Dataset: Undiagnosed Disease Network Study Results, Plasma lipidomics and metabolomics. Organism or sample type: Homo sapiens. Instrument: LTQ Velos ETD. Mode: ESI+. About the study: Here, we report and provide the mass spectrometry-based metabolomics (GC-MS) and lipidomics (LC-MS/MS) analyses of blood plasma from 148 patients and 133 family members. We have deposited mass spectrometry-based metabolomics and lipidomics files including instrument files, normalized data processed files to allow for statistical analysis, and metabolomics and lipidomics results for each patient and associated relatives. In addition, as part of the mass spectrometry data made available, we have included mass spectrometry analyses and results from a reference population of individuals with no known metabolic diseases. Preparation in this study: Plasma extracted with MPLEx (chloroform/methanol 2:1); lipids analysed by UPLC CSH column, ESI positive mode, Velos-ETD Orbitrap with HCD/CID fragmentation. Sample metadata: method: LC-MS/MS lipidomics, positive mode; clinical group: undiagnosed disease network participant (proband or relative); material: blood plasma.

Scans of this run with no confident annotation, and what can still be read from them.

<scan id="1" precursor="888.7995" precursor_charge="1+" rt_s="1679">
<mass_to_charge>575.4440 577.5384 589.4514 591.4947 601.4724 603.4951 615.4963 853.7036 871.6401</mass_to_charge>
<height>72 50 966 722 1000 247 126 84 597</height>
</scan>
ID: Tentative composition C56H106NO6+. Much of the strong signal is not assigned to this ion.

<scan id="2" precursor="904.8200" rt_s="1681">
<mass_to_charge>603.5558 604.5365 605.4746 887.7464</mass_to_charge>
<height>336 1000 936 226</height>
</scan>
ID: Tentative composition C57H108NO6+. The selected precursor is its M+2 isotope peak.

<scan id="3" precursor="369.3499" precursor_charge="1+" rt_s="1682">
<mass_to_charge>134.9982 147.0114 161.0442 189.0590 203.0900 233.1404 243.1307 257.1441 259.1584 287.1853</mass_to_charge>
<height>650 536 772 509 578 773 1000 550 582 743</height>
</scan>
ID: Ion formula C27H45+; adduct and structure open. This scan alone may not settle the call. Much of the strong signal is not assigned to this ion.
